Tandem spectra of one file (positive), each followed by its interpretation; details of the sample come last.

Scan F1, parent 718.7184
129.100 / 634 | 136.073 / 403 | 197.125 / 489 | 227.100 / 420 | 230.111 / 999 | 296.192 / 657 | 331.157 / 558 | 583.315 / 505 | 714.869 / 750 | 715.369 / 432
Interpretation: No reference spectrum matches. No formula scored well. It comes off at 4.7 min.

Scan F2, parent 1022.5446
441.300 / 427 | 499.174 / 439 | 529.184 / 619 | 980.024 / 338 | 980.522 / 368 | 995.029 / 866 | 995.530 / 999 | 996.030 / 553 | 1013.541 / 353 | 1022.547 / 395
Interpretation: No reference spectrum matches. No formula scored well. Losses from the precursor: HCN to 995.530. It comes off at 4.8 min.

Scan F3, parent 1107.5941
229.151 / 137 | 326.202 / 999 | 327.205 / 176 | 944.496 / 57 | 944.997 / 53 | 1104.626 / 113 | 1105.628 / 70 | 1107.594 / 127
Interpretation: Ion formula probably C54H89O23+. The selected precursor is its M+2 isotope peak. Confidence 0.66. It comes off at 4.8 min.

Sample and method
Source given for the study: food metagenome
MS platform: maXis
Study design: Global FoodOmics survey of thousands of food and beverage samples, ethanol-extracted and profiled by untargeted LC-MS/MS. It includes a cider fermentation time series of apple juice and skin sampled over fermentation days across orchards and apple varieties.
This injection: material: food; method: C18 reverse phase, positive ESI, maXis Impact HD; extract: ethanol-water
Title: GFOP - Food - Plate1-26;28
Tags: Food, Global FoodOmics, GFOP, Beverage
Repository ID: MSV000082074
